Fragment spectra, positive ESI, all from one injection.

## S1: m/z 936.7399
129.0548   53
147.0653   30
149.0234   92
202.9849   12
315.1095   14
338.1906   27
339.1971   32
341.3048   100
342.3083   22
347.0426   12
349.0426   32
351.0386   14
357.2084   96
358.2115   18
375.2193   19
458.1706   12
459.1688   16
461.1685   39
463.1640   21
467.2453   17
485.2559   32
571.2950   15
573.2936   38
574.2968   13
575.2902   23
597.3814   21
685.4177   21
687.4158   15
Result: Best ion formula, uncertain: C55H103NO8P+. (p = 0.57). RT = 42.9 min.
Fragment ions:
  m/z 341.3048 C21H41O3+
  m/z 147.0653 C6H11O4+
  m/z 129.0548 C6H9O3+

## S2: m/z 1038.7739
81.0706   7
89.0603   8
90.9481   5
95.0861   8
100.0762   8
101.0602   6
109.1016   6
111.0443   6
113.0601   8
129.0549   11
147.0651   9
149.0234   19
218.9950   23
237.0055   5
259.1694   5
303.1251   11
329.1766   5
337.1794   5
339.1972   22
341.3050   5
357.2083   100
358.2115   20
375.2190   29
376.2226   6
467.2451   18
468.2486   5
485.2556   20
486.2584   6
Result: Low-mass fragments fit 89.0603 C4H9O2+, 81.0706 C6H9+. RT = 42.9 min

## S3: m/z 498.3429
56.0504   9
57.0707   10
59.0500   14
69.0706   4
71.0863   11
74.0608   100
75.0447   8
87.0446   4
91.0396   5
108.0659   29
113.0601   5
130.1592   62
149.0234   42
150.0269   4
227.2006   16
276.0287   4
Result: Low-mass fragments fit 130.1592 C8H20N+, 108.0659 C3H10NO3+, 75.0447 C3H7O2+, 74.0608 C3H8NO+, 71.0863 C5H11+, 59.0500 C3H7O+, 57.0707 C4H9+, 56.0504 C3H6N+. RT = 42.8 min

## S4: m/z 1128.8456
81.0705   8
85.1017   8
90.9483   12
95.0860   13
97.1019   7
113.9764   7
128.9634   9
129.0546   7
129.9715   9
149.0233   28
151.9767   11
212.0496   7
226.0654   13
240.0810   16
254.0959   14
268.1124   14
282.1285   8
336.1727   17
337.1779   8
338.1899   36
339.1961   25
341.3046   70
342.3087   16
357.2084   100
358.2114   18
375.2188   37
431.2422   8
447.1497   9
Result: Low-mass fragments fit 97.1019 C7H13+, 85.1017 C6H13+. RT = 42.9 min

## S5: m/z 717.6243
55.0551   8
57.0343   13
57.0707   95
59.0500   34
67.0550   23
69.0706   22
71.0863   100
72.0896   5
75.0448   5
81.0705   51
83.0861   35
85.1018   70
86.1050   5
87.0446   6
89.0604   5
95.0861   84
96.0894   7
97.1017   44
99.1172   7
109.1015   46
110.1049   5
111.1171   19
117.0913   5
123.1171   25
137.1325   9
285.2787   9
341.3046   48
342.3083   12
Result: Best ion formula, uncertain: C42H85O8+. Another ion of the same compound would help confirm this. (p = 0.83). RT = 42.9 min.
Fragment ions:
  m/z 341.3046 C21H41O3+
  m/z 285.2787 C18H37O2+
  m/z 137.1325 C10H17+
  m/z 123.1171 C9H15+
  m/z 117.0913 C6H13O2+
  m/z 111.1171 C8H15+
  m/z 109.1015 C8H13+
  m/z 99.1172 C7H15+
  m/z 97.1017 C7H13+
  m/z 95.0861 C7H11+
  m/z 87.0446 C4H7O2+
  m/z 85.1018 C6H13+
  m/z 83.0861 C6H11+
  m/z 81.0705 C6H9+
  m/z 75.0448 C3H7O2+
  m/z 71.0863 C5H11+
  m/z 69.0706 C5H9+
  m/z 67.0550 C5H7+
  m/z 59.0500 C3H7O+
  m/z 57.0707 C4H9+
  m/z 57.0343 C3H5O+
  m/z 55.0551 C4H7+

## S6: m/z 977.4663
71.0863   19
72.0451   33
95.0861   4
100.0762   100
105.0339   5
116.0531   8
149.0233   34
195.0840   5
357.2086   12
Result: Low-mass fragments fit 72.0451 C3H6NO+, 71.0863 C5H11+. RT = 42.9 min

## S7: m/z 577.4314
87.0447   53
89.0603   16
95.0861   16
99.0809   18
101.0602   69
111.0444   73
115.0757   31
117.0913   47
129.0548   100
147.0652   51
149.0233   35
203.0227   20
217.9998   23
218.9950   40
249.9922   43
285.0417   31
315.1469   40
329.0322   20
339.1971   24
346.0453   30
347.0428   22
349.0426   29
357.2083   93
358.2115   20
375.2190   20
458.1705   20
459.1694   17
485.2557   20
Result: Low-mass fragments fit 89.0603 C4H9O2+, 87.0447 C4H7O2+. Commonly read as 89.0603 (polyethylene glycol unit), though other structures fit. RT = 43.0 min

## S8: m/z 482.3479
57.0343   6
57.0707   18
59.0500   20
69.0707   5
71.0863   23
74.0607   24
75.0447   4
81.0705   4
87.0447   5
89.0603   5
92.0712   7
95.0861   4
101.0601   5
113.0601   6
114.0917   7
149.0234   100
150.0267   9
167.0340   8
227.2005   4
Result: Low-mass fragments fit 92.0712 C3H10NO2+, 89.0603 C4H9O2+, 87.0447 C4H7O2+, 74.0607 C3H8NO+, 71.0863 C5H11+, 69.0707 C5H9+, 59.0500 C3H7O+, 57.0707 C4H9+, 57.0343 C3H5O+. RT = 42.8 min

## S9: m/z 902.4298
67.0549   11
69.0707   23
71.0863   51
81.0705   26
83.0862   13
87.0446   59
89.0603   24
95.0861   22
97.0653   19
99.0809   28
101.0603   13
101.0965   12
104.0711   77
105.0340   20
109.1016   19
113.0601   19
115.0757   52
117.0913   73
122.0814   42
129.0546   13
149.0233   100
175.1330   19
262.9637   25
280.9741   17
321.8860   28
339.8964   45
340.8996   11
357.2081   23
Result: Low-mass fragments fit 122.0814 C4H12NO3+, 104.0711 C4H10NO2+, 89.0603 C4H9O2+, 87.0446 C4H7O2+, 83.0862 C6H11+, 71.0863 C5H11+, 69.0707 C5H9+, 67.0549 C5H7+. Commonly read as 89.0603 (polyethylene glycol unit), though other structures fit. RT = 42.8 min

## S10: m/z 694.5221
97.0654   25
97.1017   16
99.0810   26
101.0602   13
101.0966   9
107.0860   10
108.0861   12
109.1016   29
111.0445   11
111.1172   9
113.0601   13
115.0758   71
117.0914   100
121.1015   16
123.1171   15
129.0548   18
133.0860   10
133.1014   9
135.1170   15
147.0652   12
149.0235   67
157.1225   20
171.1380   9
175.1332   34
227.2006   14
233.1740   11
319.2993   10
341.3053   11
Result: Candidate ion formulas, none certain: C38H73NNaO8+ (96% of fragment height). Low-mass fragments fit 111.1172 C8H15+, 97.1017 C7H13+. RT = 42.9 min

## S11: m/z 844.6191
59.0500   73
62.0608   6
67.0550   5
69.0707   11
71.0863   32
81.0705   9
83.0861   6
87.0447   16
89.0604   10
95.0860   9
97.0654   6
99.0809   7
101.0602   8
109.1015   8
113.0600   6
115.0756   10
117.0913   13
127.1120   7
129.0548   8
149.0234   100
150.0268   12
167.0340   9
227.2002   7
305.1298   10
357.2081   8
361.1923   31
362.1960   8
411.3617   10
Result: Low-mass fragments fit 89.0604 C4H9O2+, 87.0447 C4H7O2+, 83.0861 C6H11+, 81.0705 C6H9+, 71.0863 C5H11+, 69.0707 C5H9+, 67.0550 C5H7+, 62.0608 C2H8NO+, 59.0500 C3H7O+. RT = 42.8 min

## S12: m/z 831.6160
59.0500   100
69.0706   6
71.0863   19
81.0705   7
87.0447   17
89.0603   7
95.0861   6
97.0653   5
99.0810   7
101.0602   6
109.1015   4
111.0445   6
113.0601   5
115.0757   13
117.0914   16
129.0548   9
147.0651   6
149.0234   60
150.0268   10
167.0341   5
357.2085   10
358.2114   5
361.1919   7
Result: Low-mass fragments fit 89.0603 C4H9O2+, 87.0447 C4H7O2+, 81.0705 C6H9+, 71.0863 C5H11+, 69.0706 C5H9+, 59.0500 C3H7O+. RT = 42.9 min

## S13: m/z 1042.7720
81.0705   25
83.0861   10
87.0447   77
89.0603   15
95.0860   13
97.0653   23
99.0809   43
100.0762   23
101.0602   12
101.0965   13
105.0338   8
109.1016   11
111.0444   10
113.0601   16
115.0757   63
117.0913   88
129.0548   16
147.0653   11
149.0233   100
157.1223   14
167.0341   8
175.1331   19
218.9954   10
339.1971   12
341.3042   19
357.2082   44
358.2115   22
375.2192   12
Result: Low-mass fragments fit 89.0603 C4H9O2+, 87.0447 C4H7O2+, 83.0861 C6H11+, 81.0705 C6H9+. Commonly read as 89.0603 (polyethylene glycol unit), though other structures fit. RT = 42.9 min

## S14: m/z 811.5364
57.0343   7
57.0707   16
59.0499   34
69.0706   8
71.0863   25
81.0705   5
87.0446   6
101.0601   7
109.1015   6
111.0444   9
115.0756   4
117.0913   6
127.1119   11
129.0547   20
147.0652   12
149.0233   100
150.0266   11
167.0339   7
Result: Low-mass fragments fit 87.0446 C4H7O2+, 71.0863 C5H11+, 69.0706 C5H9+, 59.0499 C3H7O+, 57.0707 C4H9+, 57.0343 C3H5O+. RT = 42.8 min

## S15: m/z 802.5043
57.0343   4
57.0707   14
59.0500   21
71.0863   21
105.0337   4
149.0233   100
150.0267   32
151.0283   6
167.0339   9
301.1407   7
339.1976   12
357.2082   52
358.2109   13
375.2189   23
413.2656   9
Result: Low-mass fragments fit 71.0863 C5H11+, 59.0500 C3H7O+, 57.0707 C4H9+. RT = 42.9 min

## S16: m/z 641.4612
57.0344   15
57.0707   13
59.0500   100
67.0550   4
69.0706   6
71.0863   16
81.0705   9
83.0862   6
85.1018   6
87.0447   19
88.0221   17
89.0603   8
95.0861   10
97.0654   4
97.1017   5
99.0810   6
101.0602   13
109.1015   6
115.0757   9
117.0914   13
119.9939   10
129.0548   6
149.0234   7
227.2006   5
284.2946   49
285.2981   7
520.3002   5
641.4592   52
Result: Low-mass fragments fit 89.0603 C4H9O2+, 87.0447 C4H7O2+, 85.1018 C6H13+, 83.0862 C6H11+, 81.0705 C6H9+, 71.0863 C5H11+, 69.0706 C5H9+, 59.0500 C3H7O+, 57.0707 C4H9+, 57.0344 C3H5O+. RT = 43.0 min

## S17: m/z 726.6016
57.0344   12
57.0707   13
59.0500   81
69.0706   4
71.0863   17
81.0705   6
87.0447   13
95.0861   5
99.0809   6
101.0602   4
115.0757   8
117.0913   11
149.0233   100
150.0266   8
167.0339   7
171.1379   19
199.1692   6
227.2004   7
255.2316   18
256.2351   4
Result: Low-mass fragments fit 87.0447 C4H7O2+, 81.0705 C6H9+, 71.0863 C5H11+, 59.0500 C3H7O+, 57.0707 C4H9+, 57.0344 C3H5O+. RT = 42.8 min

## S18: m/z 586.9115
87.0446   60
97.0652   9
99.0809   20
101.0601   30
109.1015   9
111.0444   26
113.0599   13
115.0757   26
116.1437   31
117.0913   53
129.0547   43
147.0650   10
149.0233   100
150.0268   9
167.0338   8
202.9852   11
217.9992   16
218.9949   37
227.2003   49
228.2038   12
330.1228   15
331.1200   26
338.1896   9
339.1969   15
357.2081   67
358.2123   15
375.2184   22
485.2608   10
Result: Low-mass fragments fit 116.1437 C7H18N+, 87.0446 C4H7O2+. RT = 43.0 min

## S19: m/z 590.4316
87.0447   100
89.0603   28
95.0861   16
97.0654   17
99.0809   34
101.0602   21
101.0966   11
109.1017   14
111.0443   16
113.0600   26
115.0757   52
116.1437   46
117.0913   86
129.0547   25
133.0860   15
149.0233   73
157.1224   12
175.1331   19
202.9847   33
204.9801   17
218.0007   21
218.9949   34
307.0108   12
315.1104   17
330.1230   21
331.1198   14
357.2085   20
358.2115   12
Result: Low-mass fragments fit 116.1437 C7H18N+, 89.0603 C4H9O2+, 87.0447 C4H7O2+. Commonly read as 89.0603 (polyethylene glycol unit), though other structures fit. RT = 43.0 min

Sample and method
Organism or sample type: Theonella swinhoei
Instrument: Q Exactive
Study design: Extracts of whole Theonella swinhoei (yellow chemotype) sponge were compared with two Entotheonella-enriched cell fractions obtained by differential centrifugation. The aim is to link the sponge's polyketides and modified peptides to the Entotheonella symbiont.
Strain: yellow chemotype
Dataset: Theonella swinhoei (yellow chemotype) and Entotheonella enriched cell fractions
